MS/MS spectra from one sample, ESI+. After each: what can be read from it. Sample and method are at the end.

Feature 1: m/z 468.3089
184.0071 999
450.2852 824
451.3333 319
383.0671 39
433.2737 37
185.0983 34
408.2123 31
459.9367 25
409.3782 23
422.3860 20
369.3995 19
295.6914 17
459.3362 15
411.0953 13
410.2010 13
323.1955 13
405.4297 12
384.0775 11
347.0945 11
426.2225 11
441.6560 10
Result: Best ion formula, uncertain: C22H47NO7P+. A better scan would help confirm this. Some main peaks are unassigned, so the spectrum may be mixed. Eluted at 13.2 min.

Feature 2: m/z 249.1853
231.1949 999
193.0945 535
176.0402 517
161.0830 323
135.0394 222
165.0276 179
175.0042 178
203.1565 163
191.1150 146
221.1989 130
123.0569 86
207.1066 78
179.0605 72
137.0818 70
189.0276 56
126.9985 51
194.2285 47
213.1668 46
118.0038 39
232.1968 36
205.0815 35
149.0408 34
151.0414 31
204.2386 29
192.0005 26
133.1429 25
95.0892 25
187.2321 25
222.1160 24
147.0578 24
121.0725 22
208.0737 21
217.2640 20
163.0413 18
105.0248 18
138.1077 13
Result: Composition C16H25O2+; not identified further. A better scan would help confirm this. Some main peaks are unassigned, so the spectrum may be mixed. Eluted at 12.9 min.

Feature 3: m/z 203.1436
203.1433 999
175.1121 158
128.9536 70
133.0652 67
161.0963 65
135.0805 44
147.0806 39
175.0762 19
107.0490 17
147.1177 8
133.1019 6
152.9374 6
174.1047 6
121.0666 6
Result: Best ion formula, uncertain: C14H19O+. Confidence 0.85. Eluted at 13.4 min.
Peaks:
  203.1433 precursor
  175.1121 C12H15O+ (loss of C2H4)
  161.0963 C11H13O+ (loss of C3H6)
  147.1177 C11H15+ (loss of C3H4O)
  147.0806 C10H11O+ (loss of C4H8)
  135.0805 C9H11O+ (loss of C5H8)
  133.0652 C9H9O+ (loss of C5H10)
  107.0490 C7H7O+ (loss of C7H12)

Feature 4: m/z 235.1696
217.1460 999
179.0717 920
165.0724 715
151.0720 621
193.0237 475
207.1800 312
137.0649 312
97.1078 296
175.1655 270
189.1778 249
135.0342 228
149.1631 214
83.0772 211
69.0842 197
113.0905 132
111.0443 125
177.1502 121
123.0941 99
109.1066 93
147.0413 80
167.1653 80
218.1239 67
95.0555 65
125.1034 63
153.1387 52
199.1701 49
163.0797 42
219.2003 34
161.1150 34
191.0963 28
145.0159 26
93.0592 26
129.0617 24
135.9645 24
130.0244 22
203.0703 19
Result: Composition C15H23O2+; not identified further. A better scan would help confirm this. Some main peaks are unassigned, so the spectrum may be mixed. Eluted at 13.4 min.

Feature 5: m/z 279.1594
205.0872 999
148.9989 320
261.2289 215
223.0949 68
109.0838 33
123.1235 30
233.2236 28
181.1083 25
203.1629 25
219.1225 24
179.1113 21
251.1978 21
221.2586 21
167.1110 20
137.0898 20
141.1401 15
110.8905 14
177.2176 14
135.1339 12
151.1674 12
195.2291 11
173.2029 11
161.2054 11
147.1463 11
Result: Best ion formula, uncertain: C16H23O4+. Eluted at 13.7 min.

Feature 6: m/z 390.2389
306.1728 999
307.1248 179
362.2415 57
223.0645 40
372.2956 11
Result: C21H32N3O4+; most likely C21H31N3O4 as [M+H]+. No structure assigned. A better scan would help confirm this. Confidence 0.71. Eluted at 13.2 min.
Peaks:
  306.1728 C20H22N2O+•

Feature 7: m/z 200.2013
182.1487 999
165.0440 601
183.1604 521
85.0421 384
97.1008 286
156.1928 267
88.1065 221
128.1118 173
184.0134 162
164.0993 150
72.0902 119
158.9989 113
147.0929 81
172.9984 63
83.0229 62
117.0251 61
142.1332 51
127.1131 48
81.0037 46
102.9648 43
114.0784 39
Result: Best ion formula, uncertain: C12H26NO+. A better scan would help confirm this. Some main peaks are unassigned, so the spectrum may be mixed. Eluted at 12.9 min.

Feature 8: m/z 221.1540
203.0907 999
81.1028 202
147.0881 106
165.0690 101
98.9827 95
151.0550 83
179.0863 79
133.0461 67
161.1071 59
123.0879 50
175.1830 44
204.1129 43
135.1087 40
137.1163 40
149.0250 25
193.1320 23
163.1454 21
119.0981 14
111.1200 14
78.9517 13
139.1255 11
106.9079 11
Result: Composition C14H21O2+; not identified further. A better scan would help confirm this. Some main peaks are unassigned, so the spectrum may be mixed. Eluted at 13.6 min.

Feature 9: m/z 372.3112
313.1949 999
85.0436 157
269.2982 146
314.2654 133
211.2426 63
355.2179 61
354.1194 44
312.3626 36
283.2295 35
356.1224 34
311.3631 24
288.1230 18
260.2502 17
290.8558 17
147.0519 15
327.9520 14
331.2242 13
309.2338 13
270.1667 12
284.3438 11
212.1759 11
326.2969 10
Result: Best ion formula, uncertain: C21H42NO4+. Some main peaks are unassigned, so the spectrum may be mixed. Eluted at 13.4 min.

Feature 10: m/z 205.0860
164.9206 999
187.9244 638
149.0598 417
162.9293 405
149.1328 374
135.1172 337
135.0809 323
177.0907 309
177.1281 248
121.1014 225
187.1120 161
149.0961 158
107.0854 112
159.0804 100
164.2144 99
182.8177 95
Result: Composition C12H13O3+; not identified further. A better scan would help confirm this. Eluted at 13.3 min.

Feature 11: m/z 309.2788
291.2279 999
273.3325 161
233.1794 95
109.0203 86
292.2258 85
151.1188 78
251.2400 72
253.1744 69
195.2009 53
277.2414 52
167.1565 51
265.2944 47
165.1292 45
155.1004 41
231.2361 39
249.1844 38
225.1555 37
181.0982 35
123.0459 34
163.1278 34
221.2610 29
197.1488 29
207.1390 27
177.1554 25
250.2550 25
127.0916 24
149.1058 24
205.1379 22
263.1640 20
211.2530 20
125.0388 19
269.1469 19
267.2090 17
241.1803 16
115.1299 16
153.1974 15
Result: Composition C20H37O2+; not identified further. A better scan would help confirm this. Some main peaks are unassigned, so the spectrum may be mixed. Eluted at 13.0 min.

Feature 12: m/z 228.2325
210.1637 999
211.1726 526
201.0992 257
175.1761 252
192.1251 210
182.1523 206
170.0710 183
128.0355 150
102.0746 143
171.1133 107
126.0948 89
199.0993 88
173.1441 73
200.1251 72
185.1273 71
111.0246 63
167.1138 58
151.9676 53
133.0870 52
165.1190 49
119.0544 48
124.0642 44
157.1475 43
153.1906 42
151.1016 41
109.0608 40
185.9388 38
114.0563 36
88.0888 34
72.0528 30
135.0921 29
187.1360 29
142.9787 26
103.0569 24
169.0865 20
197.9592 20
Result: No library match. No formula scored well. Eluted at 13.5 min.

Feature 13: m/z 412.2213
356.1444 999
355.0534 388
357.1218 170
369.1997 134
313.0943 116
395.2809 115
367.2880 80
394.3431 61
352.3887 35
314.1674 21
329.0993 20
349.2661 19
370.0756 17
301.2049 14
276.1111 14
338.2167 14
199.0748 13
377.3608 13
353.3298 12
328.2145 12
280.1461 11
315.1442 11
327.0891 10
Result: Best ion formula, uncertain: C21H31N3NaO4+. Another ion of the same compound would help confirm this. Some main peaks are unassigned, so the spectrum may be mixed. Eluted at 13.0 min.

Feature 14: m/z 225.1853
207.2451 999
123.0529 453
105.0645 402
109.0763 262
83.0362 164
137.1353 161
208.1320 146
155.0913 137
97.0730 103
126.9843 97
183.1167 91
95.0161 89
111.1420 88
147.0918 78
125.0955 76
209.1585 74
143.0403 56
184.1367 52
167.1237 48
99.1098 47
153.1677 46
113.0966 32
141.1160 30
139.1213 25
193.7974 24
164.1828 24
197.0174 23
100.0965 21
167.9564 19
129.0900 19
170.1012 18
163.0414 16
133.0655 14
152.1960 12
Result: Composition C14H25O2+; not identified further. A better scan would help confirm this. Some main peaks are unassigned, so the spectrum may be mixed. Eluted at 13.1 min.

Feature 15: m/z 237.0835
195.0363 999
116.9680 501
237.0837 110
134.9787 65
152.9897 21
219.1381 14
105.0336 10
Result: Probably not a sample metabolite as such: calcium adduct ion, CaC8H21O3S+. Confidence 0.93. Eluted at 13.1 min.

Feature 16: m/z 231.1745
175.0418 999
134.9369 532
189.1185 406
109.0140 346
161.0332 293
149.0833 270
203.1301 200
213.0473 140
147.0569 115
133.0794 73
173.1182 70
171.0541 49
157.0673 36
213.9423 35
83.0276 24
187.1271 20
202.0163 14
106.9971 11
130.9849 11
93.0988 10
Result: Composition C16H23O+; not identified further. A better scan would help confirm this. Some main peaks are unassigned, so the spectrum may be mixed. Eluted at 13.6 min.

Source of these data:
Organism: Homo sapiens
Acquired on: LTQ Orbitrap Velos
Sample: method: lipidomics, positive mode; material: Calu-3 2B4 cells; treatment: MERS-CoV delta16 mutant infection; time: 0 hours
Dataset: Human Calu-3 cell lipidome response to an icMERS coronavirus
